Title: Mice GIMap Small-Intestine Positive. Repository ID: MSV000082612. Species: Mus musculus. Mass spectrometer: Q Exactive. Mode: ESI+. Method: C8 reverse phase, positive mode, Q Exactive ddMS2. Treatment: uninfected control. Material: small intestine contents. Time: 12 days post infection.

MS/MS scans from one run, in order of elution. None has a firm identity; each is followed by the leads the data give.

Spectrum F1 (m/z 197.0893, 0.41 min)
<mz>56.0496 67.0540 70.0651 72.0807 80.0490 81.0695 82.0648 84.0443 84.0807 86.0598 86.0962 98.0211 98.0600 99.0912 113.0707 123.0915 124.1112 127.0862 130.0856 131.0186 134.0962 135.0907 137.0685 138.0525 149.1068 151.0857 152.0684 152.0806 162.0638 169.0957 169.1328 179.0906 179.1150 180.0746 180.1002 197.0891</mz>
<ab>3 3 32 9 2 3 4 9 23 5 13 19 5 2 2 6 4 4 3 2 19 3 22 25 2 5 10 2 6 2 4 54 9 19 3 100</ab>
<ion>"C3H6N+ (C4H8NNaO3 lost)" "C5H7+ (C2H7N2NaO3 lost)" "C4H8N+ (C3H6NNaO3 lost)" "C4H10N+ (C3H4NNaO3 lost)" "" "C6H9+ (CH5N2NaO3 lost)" "C5H8N+ (C2H6NNaO3 lost)" "C4H6NO+ (C3H8NNaO2 lost)" "C5H10N+ (C2H4NNaO3 lost)" "C4H8NO+ (C3H6NNaO2 lost)" "C5H12N+ (C2H2NNaO3 lost)" "C2H5NNaO2+ (C5H9NO lost)" "C5H8NO+ (C2H6NNaO2 lost)" "" "" "C7H11N2+ (H3NaO3 lost)" "" "C6H11N2O+ (CH3NaO2 lost)" "C6H12NO2+ (CH2NNaO lost)" "" "" "" "C5H10N2NaO+ (C2H4O2 lost)" "C5H9NNaO2+ (C2H5NO lost)" "" "" "C6H11NNaO2+ (CH3NO lost)" "" "" "" "" "" "" "" "" "precursor"</ion>
-> Ion formula probably C7H14N2NaO3+. Confidence 0.69.

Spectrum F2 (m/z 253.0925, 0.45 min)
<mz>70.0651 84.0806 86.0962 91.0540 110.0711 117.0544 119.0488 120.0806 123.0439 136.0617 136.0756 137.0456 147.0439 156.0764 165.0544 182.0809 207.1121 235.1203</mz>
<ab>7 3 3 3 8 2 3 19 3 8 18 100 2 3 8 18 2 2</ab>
<ion>"C4H8N+ (C6H5N3O4 lost)" "" "" "" "C5H8N3+ (C5H5NO4 lost)" "" "" "C8H10N+ (C2H3N3O4 lost)" "" "" "C8H10NO+ (C2H3N3O3 lost)" "C5H5N4O+ (*n1cnc2c(=O)[nH]cnc21)" "" "" "" "C9H12NO3+ (CHN3O lost)" "" ""</ion>
-> Likely Deoxyinosine, O=c1[nH]cnc2c1ncn2C1CC(O)C(CO)O1 (C10H12N4O4, [M+H]+). Confidence 0.75.
Candidates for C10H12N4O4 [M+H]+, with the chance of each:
- Deoxyinosine, O=c1[nH]cnc2c1ncn2C1CC(O)C(CO)O1: 0.75
- something else: 0.25

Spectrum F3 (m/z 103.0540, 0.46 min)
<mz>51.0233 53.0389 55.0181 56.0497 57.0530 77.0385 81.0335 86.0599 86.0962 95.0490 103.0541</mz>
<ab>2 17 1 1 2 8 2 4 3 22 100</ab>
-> Small ions: 77.0385 C6H5+, 53.0389 C4H5+, 51.0233 C4H3+.

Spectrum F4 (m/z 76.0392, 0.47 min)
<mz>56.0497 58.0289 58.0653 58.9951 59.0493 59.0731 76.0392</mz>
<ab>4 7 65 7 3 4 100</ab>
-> Ion C2H6NO2+, likely [M+H]+ of C2H5NO2; structure open.

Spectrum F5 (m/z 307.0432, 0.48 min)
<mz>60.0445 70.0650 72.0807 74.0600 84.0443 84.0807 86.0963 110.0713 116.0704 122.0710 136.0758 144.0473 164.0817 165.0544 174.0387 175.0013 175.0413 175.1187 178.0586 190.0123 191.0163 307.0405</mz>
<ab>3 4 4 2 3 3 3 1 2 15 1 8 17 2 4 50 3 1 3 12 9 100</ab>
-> Mass differences fit C5H8O4 to 175.0013. Small ions: 122.0710 C6H8N3+, 86.0963 C5H12N+, 84.0807 C5H10N+, 84.0443 C4H6NO+, 72.0807 C4H10N+, 70.0650 C4H8N+, 60.0445 C2H6NO+. Candidate ion formulas, none certain: C8H12N4O7P+ 0.24.

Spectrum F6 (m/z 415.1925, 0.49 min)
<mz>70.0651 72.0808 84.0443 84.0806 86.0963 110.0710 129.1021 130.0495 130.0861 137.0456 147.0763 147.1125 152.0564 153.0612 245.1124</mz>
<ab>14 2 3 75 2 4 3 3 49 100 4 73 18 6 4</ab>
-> Small ions: 147.1125 C6H15N2O2+, 137.0456 C5H5N4O+, 130.0861 C6H12NO2+, 84.0806 C5H10N+, 70.0651 C4H8N+. Commonly read as 84.0806 (lysine or pipecolate immonium), though other structures fit. Candidate ion formulas, none certain: C16H27N6O7+ 0.43; C16H35N2O6S2+ 0.13.

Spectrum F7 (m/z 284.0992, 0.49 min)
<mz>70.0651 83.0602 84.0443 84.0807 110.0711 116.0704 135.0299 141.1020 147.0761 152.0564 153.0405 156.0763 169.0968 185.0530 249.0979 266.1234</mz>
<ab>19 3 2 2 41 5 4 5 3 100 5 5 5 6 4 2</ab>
<ion>"C4H8N+" "" "" "" "C5H8N3+ (C5H6N2O5 lost)" "C5H10NO2+ (C5H4N4O3 lost)" "C5H3N4O+ (C5H11NO4 lost)" "C7H13N2O+ (C3HN3O4 lost)" "" "C5H6N5O+ (C5H8O4 lost)" "C5H5N4O2+ (C5H9NO3 lost)" "C6H10N3O2+ (C4H4N2O3 lost)" "C8H13N2O2+ (C2HN3O3 lost)" "" "" ""</ion>
-> Ion formula probably C10H14N5O5+. This scan alone may not settle the call. Confidence 0.59.

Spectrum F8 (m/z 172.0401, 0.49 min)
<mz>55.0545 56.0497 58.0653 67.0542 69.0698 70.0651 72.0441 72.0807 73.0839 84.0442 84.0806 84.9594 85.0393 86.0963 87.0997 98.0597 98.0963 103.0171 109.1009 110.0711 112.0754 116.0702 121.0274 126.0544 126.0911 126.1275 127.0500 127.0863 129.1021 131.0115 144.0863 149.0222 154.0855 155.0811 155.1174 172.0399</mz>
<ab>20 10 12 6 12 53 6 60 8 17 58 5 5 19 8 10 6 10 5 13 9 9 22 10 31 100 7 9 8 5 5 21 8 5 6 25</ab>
<ion>"C4H7+ (CH4NNaO2S lost)" "C3H6N+ (C2H5NaO2S lost)" "C3H8N+ (C2H3NaO2S lost)" "C5H7+ (H4NNaO2S lost)" "C5H9+ (H2NNaO2S lost)" "C4H8N+ (CH3NaO2S lost)" "C3H6NO+ (C2H5NaOS lost)" "C4H10N+ (CHNaO2S lost)" "" "C4H6NO+ (CH5NaOS lost)" "C5H10N+ (HNaO2S lost)" "" "" "" "" "C5H8NO+ (H3NaOS lost)" "" "" "" "" "" "C5H10NO2+ (HNaS lost)" "" "" "" "" "" "" "" "" "" "" "" "" "" "precursor"</ion>
-> Ion formula probably C5H11NNaO2S+. Confidence 0.79.

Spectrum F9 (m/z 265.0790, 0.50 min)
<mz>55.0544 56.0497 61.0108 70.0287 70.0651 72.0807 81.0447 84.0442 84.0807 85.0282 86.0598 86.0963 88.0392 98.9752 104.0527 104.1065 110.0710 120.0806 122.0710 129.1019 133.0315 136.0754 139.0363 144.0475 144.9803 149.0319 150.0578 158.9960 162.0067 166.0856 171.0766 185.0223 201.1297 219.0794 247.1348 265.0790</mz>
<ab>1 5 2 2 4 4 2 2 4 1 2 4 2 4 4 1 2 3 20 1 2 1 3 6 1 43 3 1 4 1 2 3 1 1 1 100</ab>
<ion>"" "C3H6N+" "" "C3H4NO+ (C7H10NNaO4 lost)" "C4H8N+ (C6H6NNaO5 lost)" "C4H10N+ (C6H4NNaO5 lost)" "C4H5N2+ (C6H9NaO5 lost)" "C4H6NO+ (C6H8NNaO4 lost)" "C5H10N+ (C5H4NNaO5 lost)" "" "C4H8NO+ (C6H6NNaO4 lost)" "C5H12N+ (C5H2NNaO5 lost)" "C3H6NO2+ (C7H8NNaO3 lost)" "" "" "" "" "C8H10N+ (C2H4NNaO5 lost)" "" "" "" "" "C5H8NaO3+ (C5H6N2O2 lost)" "" "" "C5H6N2NaO2+ (C5H8O3 lost)" "" "" "" "" "" "" "" "" "" "precursor"</ion>
-> [M+Na]+ of C10H14N2O5; a weak lead is Thymidine, Cc1cn(C2CC(O)C(CO)O2)c(=O)[nH]c1=O or something close to it. Confidence 0.59.
Candidates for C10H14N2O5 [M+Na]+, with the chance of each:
- Thymidine, Cc1cn(C2CC(O)C(CO)O2)c(=O)[nH]c1=O: 0.34
- Cc1cn(C2OCC(O)C2CO)c(=O)nc1O: 0.05
- something else: 0.61

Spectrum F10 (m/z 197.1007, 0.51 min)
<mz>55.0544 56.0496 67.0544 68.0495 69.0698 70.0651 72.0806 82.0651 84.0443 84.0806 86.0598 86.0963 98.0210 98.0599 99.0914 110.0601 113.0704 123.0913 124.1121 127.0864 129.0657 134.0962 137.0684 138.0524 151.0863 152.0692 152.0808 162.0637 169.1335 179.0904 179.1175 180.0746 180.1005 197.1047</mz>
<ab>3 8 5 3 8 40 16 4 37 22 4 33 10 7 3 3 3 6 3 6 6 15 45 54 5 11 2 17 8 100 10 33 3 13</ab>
<ion>"" "C3H6N+ (C3H8N3NaO2 lost)" "" "" "" "C4H8N+ (C2H6N3NaO2 lost)" "C4H10N+ (C2H4N3NaO2 lost)" "" "C4H6NO+ (C2H8N3NaO lost)" "C5H10N+ (CH4N3NaO2 lost)" "C4H8NO+ (C2H6N3NaO lost)" "C5H12N+ (CH2N3NaO2 lost)" "C2H5NNaO2+ (C4H9N3 lost)" "C5H8NO+ (CH6N3NaO lost)" "" "" "" "" "" "C6H11N2O+ (H3N2NaO lost)" "C5H9N2O2+ (CH5N2Na lost)" "" "C5H10N2NaO+ (CH4N2O lost)" "C5H9NNaO2+ (CH5N3 lost)" "" "" "" "" "" "C6H12N4NaO+ (H2O lost)" "" "C6H11N3NaO2+ (NH3 lost)" "" ""</ion>
-> Likely Arginine, NC(N)=NCCCC(N)C(=O)O (C6H14N4O2, [M+Na]+). Confidence 0.78.
Candidates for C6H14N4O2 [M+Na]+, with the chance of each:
- Arginine, NC(N)=NCCCC(N)C(=O)O: 0.78
- something else: 0.22

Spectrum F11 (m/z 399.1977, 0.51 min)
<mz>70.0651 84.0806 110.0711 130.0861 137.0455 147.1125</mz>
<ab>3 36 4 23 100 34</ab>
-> Candidate ion formulas, none certain: C16H27N6O6+ 0.65. If right, neutral C16H26N6O6, [M+H]+. If C16H27N6O6+: peaks explained: 147.1125 C6H15N2O2+, 137.0455 C5H5N4O+, 130.0861 C6H12NO2+, 110.0711 C5H8N3+, 84.0806 C5H10N+.

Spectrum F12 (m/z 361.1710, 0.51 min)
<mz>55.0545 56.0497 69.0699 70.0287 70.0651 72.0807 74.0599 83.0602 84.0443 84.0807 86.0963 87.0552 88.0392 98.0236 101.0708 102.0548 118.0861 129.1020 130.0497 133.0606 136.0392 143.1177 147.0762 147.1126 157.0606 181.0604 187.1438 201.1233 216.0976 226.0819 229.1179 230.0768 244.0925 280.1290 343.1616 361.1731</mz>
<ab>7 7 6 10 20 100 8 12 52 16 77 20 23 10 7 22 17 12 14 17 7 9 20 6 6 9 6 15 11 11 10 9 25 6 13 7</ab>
<ion>"C4H7+" "C3H6N+" "C5H9+" "C3H4NO+" "C4H8N+" "C4H10N+" "C3H8NO+" "C4H7N2+" "C4H6NO+" "C5H10N+" "C5H12N+" "C3H7N2O+" "C3H6NO2+" "C4H4NO2+" "C4H9N2O+" "C4H8NO2+" "C5H12NO2+" "C6H13N2O+" "C5H8NO3+" "C4H9N2O3+" "C7H6NO2+" "C7H15N2O+" "C5H11N2O3+" "C6H15N2O2+" "C6H9N2O3+" "C8H9N2O3+ (C6H16N2O4 lost)" "C9H19N2O2+ (C5H6N2O5 lost)" "C9H17N2O3+ (C5H8N2O4 lost)" "C8H14N3O4+ (C6H11NO3 lost)" "C9H12N3O4+ (C5H13NO3 lost)" "C10H17N2O4+ (C4H8N2O3 lost)" "C8H12N3O5+ (C6H13NO2 lost)" "C9H14N3O5+ (C5H11NO2 lost)" "C13H18N3O4+ (CH7NO3 lost)" "C14H23N4O6+ (H2O lost)" "precursor"</ion>
-> [M+H]+ of C14H24N4O7; a weak lead is Asp-Gln-Val, CC(C)C(NC(=O)C(CCC(N)=O)NC(=O)C(N)CC(=O)O)C(=O)O or something close to it. Confidence 0.51.

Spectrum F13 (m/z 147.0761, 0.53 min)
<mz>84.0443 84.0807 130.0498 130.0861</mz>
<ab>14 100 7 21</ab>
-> Ion formula C5H11N2O3+; adduct and structure open.

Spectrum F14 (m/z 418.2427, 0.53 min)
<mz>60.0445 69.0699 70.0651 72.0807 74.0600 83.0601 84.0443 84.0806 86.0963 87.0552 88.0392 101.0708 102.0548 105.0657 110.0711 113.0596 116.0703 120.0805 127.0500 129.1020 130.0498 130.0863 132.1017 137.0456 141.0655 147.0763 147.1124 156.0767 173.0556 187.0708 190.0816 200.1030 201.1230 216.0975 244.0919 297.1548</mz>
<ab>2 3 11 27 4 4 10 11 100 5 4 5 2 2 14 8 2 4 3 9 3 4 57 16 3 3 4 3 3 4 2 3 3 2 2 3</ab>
<ion>"" "" "C4H8N+" "C4H10N+" "C3H8NO+" "" "C4H6NO+" "C5H10N+" "C5H12N+" "" "" "" "" "" "" "C6H9O2+" "" "" "" "" "" "C6H12NO2+" "C6H14NO2+" "" "" "" "" "" "" "" "" "" "" "" "" ""</ion>
-> Ion formula probably C20H36NO8+. Confidence 0.57.

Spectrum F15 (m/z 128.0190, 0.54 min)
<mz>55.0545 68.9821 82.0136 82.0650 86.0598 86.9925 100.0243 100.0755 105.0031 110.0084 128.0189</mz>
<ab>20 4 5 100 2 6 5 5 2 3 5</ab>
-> No annotation.

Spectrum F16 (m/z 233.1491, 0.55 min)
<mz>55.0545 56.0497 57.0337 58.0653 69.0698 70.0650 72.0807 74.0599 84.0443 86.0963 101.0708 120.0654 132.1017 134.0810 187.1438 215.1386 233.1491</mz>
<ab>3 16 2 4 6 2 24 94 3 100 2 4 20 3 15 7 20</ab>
<ion>"" "C3H6N+ (C7H15NO4 lost)" "" "" "C5H9+ (C5H12N2O4 lost)" "" "C4H10N+ (C6H11NO4 lost)" "C3H8NO+ (C7H13NO3 lost)" "" "C5H12N+ (C5H9NO4 lost)" "" "" "C6H14NO2+ (C4H7NO2 lost)" "" "C9H19N2O2+ (CH2O2 lost)" "C10H19N2O3+ (H2O lost)" "precursor"</ion>
-> Ion C10H21N2O4+, likely [M+H]+ of C10H20N2O4; structure open. Confidence 0.97.
Candidates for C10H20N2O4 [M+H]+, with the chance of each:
- Threonylleucine, CC(C)CC(NC(=O)C(N)C(C)O)C(=O)O: 0.30
- Thr-Ile, CCC(C)C(NC(=O)C(N)C(C)O)C(=O)O: 0.10
- something else: 0.60
